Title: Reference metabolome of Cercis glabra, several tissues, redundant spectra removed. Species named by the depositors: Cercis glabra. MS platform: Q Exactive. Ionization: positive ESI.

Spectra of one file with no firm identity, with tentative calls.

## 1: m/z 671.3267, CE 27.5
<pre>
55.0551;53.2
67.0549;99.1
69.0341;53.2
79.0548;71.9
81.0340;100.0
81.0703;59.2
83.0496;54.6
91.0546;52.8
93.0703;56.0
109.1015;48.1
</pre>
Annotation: Tentative composition C33H51O14+. Confidence 0.63.
Peaks: m/z 55.0551 C4H7+; m/z 67.0549 C5H7+; m/z 69.0341 C4H5O+; m/z 79.0548 C6H7+; m/z 81.0340 C5H5O+; m/z 81.0703 C6H9+; m/z 83.0496 C5H7O+; m/z 91.0546 C7H7+; m/z 93.0703 C7H9+; m/z 109.1015 C8H13+

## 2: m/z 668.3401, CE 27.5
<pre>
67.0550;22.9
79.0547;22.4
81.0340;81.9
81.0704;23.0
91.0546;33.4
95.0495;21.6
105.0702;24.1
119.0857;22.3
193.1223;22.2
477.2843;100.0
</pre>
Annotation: Small ions: 119.0857 C9H11+, 105.0702 C8H9+, 95.0495 C6H7O+, 91.0546 C7H7+, 81.0704 C6H9+, 81.0340 C5H5O+, 79.0547 C6H7+, 67.0550 C5H7+. Formula candidates: C30H55NO13P+ (score 0.22, explains 96%). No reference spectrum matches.

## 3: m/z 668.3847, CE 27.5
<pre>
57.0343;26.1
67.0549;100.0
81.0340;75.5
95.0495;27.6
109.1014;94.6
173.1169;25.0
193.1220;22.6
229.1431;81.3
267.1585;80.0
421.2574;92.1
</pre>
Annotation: Likely formula C31H54O14 ([M+NH4]+, ion C31H58NO14+). Confidence 0.76.
Peaks: m/z 57.0343 C3H5O+; m/z 67.0549 C5H7+; m/z 81.0340 C5H5O+; m/z 95.0495 C6H7O+; m/z 109.1014 C8H13+; m/z 173.1169 C9H17O3+; m/z 193.1220 C12H17O2+; m/z 229.1431 C12H21O4+; m/z 267.1585 C15H23O4+

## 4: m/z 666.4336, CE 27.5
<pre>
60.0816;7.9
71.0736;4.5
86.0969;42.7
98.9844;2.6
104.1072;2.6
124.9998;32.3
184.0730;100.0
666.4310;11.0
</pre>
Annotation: A weak lead: PC 25:1;O2, C33H64NO10P, [M+H]+. Confidence 0.70.
Peaks: m/z 60.0816 C3H10N+; m/z 86.0969 C5H12N+; m/z 124.9998 C2H6O4P+; m/z 184.0730 C5H15NO4P+; m/z 666.4310 precursor

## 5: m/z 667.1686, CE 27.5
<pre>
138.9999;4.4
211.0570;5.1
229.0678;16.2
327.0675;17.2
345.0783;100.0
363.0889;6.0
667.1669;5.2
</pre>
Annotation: Formula candidates: C24H36NaO20+ (score 0.48, explains 100%). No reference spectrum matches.

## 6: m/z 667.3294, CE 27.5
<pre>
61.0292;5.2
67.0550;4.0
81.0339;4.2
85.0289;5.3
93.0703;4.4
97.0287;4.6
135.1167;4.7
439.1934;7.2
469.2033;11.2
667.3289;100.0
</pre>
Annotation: Likely formula C32H52O13 ([M+Na]+, ion C32H52NaO13+). Confidence 0.77.
Peaks: m/z 61.0292 C2H5O2+; m/z 67.0550 C5H7+; m/z 81.0339 C5H5O+; m/z 85.0289 C4H5O2+; m/z 93.0703 C7H9+; m/z 97.0287 C5H5O2+; m/z 135.1167 C10H15+; m/z 439.1934 C20H32NaO9+; m/z 469.2033 C21H34NaO10+; m/z 667.3289 precursor

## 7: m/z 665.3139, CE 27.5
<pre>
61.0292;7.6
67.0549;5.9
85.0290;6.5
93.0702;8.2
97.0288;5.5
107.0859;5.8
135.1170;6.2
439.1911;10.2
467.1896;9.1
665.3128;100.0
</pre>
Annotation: Likely formula C32H50O13 ([M+Na]+, ion C32H50NaO13+). Confidence 0.76.
Peaks: m/z 61.0292 C2H5O2+; m/z 67.0549 C5H7+; m/z 85.0290 C4H5O2+; m/z 93.0702 C7H9+; m/z 97.0288 C5H5O2+; m/z 107.0859 C8H11+; m/z 135.1170 C10H15+; m/z 665.3128 precursor

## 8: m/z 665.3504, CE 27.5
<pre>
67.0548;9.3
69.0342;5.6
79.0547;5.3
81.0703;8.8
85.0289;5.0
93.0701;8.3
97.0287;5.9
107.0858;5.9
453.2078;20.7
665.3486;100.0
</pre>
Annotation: Likely formula C33H54O12 ([M+Na]+, ion C33H54NaO12+). Confidence 0.77.
Peaks: m/z 67.0548 C5H7+; m/z 69.0342 C4H5O+; m/z 79.0547 C6H7+; m/z 81.0703 C6H9+; m/z 85.0289 C4H5O2+; m/z 93.0701 C7H9+; m/z 97.0287 C5H5O2+; m/z 107.0858 C8H11+; m/z 453.2078 C21H34NaO9+; m/z 665.3486 precursor

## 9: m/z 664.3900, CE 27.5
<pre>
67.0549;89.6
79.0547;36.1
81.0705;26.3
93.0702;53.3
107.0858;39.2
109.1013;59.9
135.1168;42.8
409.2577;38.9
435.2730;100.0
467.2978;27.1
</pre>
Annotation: The ion is C32H58NO13+. Confidence 0.97.
Peaks: m/z 67.0549 C5H7+; m/z 79.0547 C6H7+; m/z 81.0705 C6H9+; m/z 93.0702 C7H9+; m/z 107.0858 C8H11+; m/z 109.1013 C8H13+; m/z 135.1168 C10H15+; m/z 409.2577 C23H37O6+

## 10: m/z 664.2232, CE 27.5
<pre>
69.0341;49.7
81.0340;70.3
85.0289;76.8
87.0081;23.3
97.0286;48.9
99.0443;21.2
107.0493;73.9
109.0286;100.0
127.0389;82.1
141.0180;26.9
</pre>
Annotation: Formula candidates: C31H38NO15+ (score 0.81, explains 90%). If right, neutral C31H34O15, [M+NH4]+. If C31H38NO15+: peaks explained: 141.0180 C6H5O4+, 127.0389 C6H7O3+, 109.0286 C6H5O2+, 107.0493 C7H7O+, 99.0443 C5H7O2+, 97.0286 C5H5O2+, 87.0081 C3H3O3+, 85.0289 C4H5O2+, 81.0340 C5H5O+, 69.0341 C4H5O+. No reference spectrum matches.

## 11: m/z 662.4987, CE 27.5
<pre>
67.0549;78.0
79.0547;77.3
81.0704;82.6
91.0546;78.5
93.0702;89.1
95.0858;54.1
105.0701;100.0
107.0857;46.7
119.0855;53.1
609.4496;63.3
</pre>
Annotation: Tentative composition C39H68NO7+. Confidence 0.59.
Peaks: m/z 67.0549 C5H7+; m/z 79.0547 C6H7+; m/z 81.0704 C6H9+; m/z 91.0546 C7H7+; m/z 93.0702 C7H9+; m/z 95.0858 C7H11+; m/z 105.0701 C8H9+; m/z 107.0857 C8H11+; m/z 119.0855 C9H11+; m/z 609.4496 C39H61O5+ (loss of 2 H2O + NH3)

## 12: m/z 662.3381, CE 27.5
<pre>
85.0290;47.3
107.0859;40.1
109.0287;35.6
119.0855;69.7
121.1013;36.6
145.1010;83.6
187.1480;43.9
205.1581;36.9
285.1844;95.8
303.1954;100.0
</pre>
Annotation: Tentative composition C31H52NO14+. Confidence 0.83.
Peaks: m/z 85.0290 C4H5O2+; m/z 107.0859 C8H11+; m/z 109.0287 C6H5O2+; m/z 119.0855 C9H11+; m/z 121.1013 C9H13+; m/z 145.1010 C11H13+; m/z 187.1480 C14H19+; m/z 205.1581 C14H21O+; m/z 285.1844 C19H25O2+; m/z 303.1954 C19H27O3+

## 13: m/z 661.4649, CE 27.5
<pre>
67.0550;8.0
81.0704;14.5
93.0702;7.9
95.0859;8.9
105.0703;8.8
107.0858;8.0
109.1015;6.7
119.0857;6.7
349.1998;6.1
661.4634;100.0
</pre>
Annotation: Small ions: 119.0857 C9H11+, 109.1015 C8H13+, 107.0858 C8H11+, 105.0703 C8H9+, 95.0859 C7H11+, 93.0702 C7H9+, 81.0704 C6H9+, 67.0550 C5H7+. Formula candidates: C39H65O8+ (score 0.29, explains 91%); C37H66NaO8+ (score 0.15, explains 91%). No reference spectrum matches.

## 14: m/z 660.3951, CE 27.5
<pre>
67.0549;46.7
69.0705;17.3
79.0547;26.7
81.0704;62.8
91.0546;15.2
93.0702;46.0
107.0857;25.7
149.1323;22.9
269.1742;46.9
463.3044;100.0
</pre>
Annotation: Likely formula C33H54O12 ([M+NH4]+, ion C33H58NO12+). Confidence 0.81.
Peaks: m/z 67.0549 C5H7+; m/z 69.0705 C5H9+; m/z 79.0547 C6H7+; m/z 81.0704 C6H9+; m/z 91.0546 C7H7+; m/z 93.0702 C7H9+; m/z 107.0857 C8H11+; m/z 149.1323 C11H17+; m/z 269.1742 C15H25O4+; m/z 463.3044 C27H43O6+

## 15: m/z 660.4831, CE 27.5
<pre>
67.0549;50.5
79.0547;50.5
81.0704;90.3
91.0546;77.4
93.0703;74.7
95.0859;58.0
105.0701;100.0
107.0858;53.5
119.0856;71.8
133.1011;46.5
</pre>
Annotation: Tentative composition C39H66NO7+. Confidence 0.69.
Peaks: m/z 67.0549 C5H7+; m/z 79.0547 C6H7+; m/z 81.0704 C6H9+; m/z 91.0546 C7H7+; m/z 93.0703 C7H9+; m/z 95.0859 C7H11+; m/z 105.0701 C8H9+; m/z 107.0858 C8H11+; m/z 119.0856 C9H11+; m/z 133.1011 C10H13+

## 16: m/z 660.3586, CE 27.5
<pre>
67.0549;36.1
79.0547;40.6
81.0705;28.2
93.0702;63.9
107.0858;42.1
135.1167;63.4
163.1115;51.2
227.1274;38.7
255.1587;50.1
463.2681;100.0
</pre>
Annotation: Likely formula C32H50O13 ([M+NH4]+, ion C32H54NO13+). Confidence 0.81.
Peaks: m/z 67.0549 C5H7+; m/z 79.0547 C6H7+; m/z 81.0705 C6H9+; m/z 93.0702 C7H9+; m/z 107.0858 C8H11+; m/z 135.1167 C10H15+; m/z 163.1115 C11H15O+; m/z 227.1274 C12H19O4+; m/z 255.1587 C14H23O4+; m/z 463.2681 C26H39O7+

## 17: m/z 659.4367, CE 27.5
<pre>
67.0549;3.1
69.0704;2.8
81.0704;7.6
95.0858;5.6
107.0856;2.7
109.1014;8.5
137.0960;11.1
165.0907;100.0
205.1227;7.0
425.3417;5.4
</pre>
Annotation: Formula candidates: C35H63O11+ (score 0.78, explains 92%). If right, neutral C35H62O11, [M+H]+. If C35H63O11+: peaks explained: 205.1227 C13H17O2+, 165.0907 C10H13O2+, 137.0960 C9H13O+, 109.1014 C8H13+, 95.0858 C7H11+, 81.0704 C6H9+. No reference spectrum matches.

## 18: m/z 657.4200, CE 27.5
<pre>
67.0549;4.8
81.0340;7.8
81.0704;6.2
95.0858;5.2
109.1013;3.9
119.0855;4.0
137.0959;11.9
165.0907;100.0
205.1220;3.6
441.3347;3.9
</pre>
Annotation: Formula candidates: C35H61O11+ (score 0.66, explains 93%). If right, neutral C35H60O11, [M+H]+. If C35H61O11+: main product ions: 165.0907 C10H13O2+, 137.0959 C9H13O+, 119.0855 C9H11+, 95.0858 C7H11+, 81.0704 C6H9+, 81.0340 C5H5O+, 67.0549 C5H7+. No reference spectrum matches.

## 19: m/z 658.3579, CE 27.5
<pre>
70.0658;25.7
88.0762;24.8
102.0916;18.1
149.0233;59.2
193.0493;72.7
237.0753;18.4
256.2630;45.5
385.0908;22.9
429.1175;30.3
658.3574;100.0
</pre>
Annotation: Formula candidates: C36H52NO10+ (score 0.55, explains 100%). If C36H52NO10+: assigned ions: 429.1175 C22H21O9+, 385.0908 C20H17O8+, 256.2630 C16H34NO+, 237.0753 C12H13O5+, 193.0493 C10H9O4+, 149.0233 C8H5O3+. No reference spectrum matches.

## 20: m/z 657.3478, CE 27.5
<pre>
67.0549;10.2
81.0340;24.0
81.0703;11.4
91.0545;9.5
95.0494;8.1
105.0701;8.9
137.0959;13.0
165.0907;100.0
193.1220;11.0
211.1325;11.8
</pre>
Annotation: Likely formula C33H52O13 ([M+H]+, ion C33H53O13+). Confidence 0.72.
Peaks: m/z 67.0549 C5H7+; m/z 81.0340 C5H5O+; m/z 81.0703 C6H9+; m/z 91.0545 C7H7+; m/z 95.0494 C6H7O+; m/z 105.0701 C8H9+; m/z 137.0959 C9H13O+; m/z 165.0907 C10H13O2+; m/z 193.1220 C12H17O2+; m/z 211.1325 C12H19O3+

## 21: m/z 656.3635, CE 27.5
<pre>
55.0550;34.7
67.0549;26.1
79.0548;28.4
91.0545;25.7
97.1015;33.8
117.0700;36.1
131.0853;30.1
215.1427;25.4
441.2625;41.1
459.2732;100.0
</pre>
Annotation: Likely formula C33H50O12 ([M+NH4]+, ion C33H54NO12+). Confidence 0.81.
Peaks: m/z 55.0550 C4H7+; m/z 67.0549 C5H7+; m/z 79.0548 C6H7+; m/z 91.0545 C7H7+; m/z 97.1015 C7H13+; m/z 117.0700 C9H9+; m/z 131.0853 C10H11+; m/z 215.1427 C15H19O+; m/z 459.2732 C27H39O6+

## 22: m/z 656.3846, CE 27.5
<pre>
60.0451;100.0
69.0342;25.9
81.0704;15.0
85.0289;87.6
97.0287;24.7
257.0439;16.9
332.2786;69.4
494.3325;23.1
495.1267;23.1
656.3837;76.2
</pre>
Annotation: Tentative composition C30H58NO14+. Confidence 0.82.
Peaks: m/z 69.0342 C4H5O+; m/z 81.0704 C6H9+; m/z 85.0289 C4H5O2+; m/z 97.0287 C5H5O2+; m/z 257.0439 C14H9O5+; m/z 332.2786 C18H38NO4+; m/z 494.3325 C24H48NO9+; m/z 656.3837 precursor

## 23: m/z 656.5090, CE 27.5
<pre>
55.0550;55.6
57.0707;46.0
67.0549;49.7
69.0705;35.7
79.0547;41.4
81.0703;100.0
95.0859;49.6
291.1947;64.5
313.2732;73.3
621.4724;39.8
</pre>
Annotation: [M+NH4]+ of C37H66O8; a weak lead is CCCCCCCCCCCCCCCC(=O)OCC(CO)OC(=O)CC=CCC1C(O)CC(O)C1C=CC(O)CCCCC or something close to it. Confidence 0.50.
Peaks: m/z 55.0550 C4H7+; m/z 57.0707 C4H9+; m/z 67.0549 C5H7+; m/z 69.0705 C5H9+; m/z 79.0547 C6H7+; m/z 81.0703 C6H9+; m/z 95.0859 C7H11+; m/z 291.1947 C18H27O3+; m/z 313.2732 C19H37O3+; m/z 621.4724 C37H65O7+ (loss of H2O + NH3)

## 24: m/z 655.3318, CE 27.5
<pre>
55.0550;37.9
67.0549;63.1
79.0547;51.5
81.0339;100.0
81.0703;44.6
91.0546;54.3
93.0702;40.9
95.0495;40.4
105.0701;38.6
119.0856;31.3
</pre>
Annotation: Tentative composition C33H51O13+. Confidence 0.81.
Peaks: m/z 55.0550 C4H7+; m/z 67.0549 C5H7+; m/z 79.0547 C6H7+; m/z 81.0339 C5H5O+; m/z 81.0703 C6H9+; m/z 91.0546 C7H7+; m/z 93.0702 C7H9+; m/z 95.0495 C6H7O+; m/z 105.0701 C8H9+; m/z 119.0856 C9H11+

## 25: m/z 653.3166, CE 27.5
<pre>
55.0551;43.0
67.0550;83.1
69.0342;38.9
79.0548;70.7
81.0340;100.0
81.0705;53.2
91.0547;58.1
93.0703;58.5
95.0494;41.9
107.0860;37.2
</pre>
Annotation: Formula candidates: C33H49O13+ (score 0.55, explains 91%). If right, neutral C33H48O13, [M+H]+. If C33H49O13+: peaks explained: 107.0860 C8H11+, 95.0494 C6H7O+, 93.0703 C7H9+, 91.0547 C7H7+, 81.0705 C6H9+, 81.0340 C5H5O+, 79.0548 C6H7+, 69.0342 C4H5O+, 67.0550 C5H7+, 55.0551 C4H7+. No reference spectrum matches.

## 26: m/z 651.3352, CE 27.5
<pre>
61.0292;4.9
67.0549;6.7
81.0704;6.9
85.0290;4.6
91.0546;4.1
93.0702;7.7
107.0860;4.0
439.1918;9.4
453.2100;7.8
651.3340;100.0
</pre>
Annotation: Likely formula C32H52O12 ([M+Na]+, ion C32H52NaO12+). Confidence 0.88.
Peaks: m/z 61.0292 C2H5O2+; m/z 67.0549 C5H7+; m/z 81.0704 C6H9+; m/z 85.0290 C4H5O2+; m/z 91.0546 C7H7+; m/z 93.0702 C7H9+; m/z 107.0860 C8H11+; m/z 453.2100 C21H34NaO9+; m/z 651.3340 precursor

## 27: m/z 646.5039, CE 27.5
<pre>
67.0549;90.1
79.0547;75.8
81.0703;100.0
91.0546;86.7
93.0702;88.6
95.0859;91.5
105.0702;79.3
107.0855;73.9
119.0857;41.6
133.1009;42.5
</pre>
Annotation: Tentative composition C39H68NO6+.
Peaks: m/z 67.0549 C5H7+; m/z 79.0547 C6H7+; m/z 81.0703 C6H9+; m/z 91.0546 C7H7+; m/z 93.0702 C7H9+; m/z 95.0859 C7H11+; m/z 105.0702 C8H9+; m/z 107.0855 C8H11+; m/z 119.0857 C9H11+; m/z 133.1009 C10H13+

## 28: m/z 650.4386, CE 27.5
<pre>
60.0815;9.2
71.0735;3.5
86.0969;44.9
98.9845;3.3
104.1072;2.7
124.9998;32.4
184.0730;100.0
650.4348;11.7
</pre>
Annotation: Probably PC 25:1;O, C33H65NO9P, as [M]+. Confidence 0.70.
Peaks: m/z 60.0815 C3H10N+; m/z 86.0969 C5H12N+; m/z 124.9998 C2H6O4P+; m/z 184.0730 C5H15NO4P+; m/z 650.4348 precursor

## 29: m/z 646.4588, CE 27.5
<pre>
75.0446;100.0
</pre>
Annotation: Small ions: 75.0446 C3H7O2+. Formula candidates: C38H65NO5P+ (score 0.36, explains 100%). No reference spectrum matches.

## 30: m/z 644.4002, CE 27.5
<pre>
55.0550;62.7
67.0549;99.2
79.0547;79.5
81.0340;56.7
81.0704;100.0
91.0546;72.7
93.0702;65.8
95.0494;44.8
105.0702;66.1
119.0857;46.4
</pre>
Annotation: Formula candidates: C33H58NO11+ (score 0.53, explains 90%). If right, neutral C33H54O11, [M+NH4]+. If C33H58NO11+: fragment formulas: 119.0857 C9H11+, 105.0702 C8H9+, 95.0494 C6H7O+, 93.0702 C7H9+, 91.0546 C7H7+, 81.0704 C6H9+, 81.0340 C5H5O+, 79.0547 C6H7+, 67.0549 C5H7+, 55.0550 C4H7+. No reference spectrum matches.

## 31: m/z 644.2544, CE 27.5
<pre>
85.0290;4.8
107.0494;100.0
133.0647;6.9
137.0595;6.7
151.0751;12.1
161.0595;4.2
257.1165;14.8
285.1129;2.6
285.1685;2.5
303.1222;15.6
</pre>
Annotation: Formula candidates: C29H42NO15+ (score 0.86, explains 96%). If right, neutral C29H38O15, [M+NH4]+. If C29H42NO15+: fragment formulas: 303.1222 C17H19O5+, 257.1165 C16H17O3+, 161.0595 C10H9O2+, 151.0751 C9H11O2+, 137.0595 C8H9O2+, 133.0647 C9H9O+, 107.0494 C7H7O+, 85.0290 C4H5O2+. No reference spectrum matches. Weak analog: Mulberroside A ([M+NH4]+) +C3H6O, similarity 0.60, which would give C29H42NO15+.

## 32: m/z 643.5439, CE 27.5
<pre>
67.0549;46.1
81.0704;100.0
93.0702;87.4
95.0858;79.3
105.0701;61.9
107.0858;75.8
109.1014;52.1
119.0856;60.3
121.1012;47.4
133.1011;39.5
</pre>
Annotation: Formula candidates: C45H71O2+ (score 0.87, explains 96%). If C45H71O2+: fragments: 133.1011 C10H13+, 121.1012 C9H13+, 119.0856 C9H11+, 109.1014 C8H13+, 107.0858 C8H11+, 105.0701 C8H9+, 95.0858 C7H11+, 93.0702 C7H9+, 81.0704 C6H9+, 67.0549 C5H7+. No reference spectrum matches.

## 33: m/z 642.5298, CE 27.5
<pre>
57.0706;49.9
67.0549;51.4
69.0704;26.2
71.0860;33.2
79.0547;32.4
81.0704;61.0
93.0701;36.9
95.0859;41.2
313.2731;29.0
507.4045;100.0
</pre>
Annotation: Formula candidates: C37H72NO7+ (score 0.78, explains 87%). If C37H72NO7+: fragments: 313.2731 C19H37O3+, 95.0859 C7H11+, 93.0701 C7H9+, 81.0704 C6H9+, 79.0547 C6H7+, 71.0860 C5H11+, 69.0704 C5H9+, 67.0549 C5H7+, 57.0706 C4H9+. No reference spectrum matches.

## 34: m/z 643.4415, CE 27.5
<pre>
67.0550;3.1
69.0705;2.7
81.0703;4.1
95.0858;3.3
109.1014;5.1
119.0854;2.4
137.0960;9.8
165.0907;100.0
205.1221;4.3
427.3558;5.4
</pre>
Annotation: Formula candidates: C35H63O10+ (score 0.76, explains 91%). If right, neutral C35H62O10, [M+H]+. If C35H63O10+: main product ions: 205.1221 C13H17O2+, 165.0907 C10H13O2+, 137.0960 C9H13O+, 109.1014 C8H13+, 81.0703 C6H9+. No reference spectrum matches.
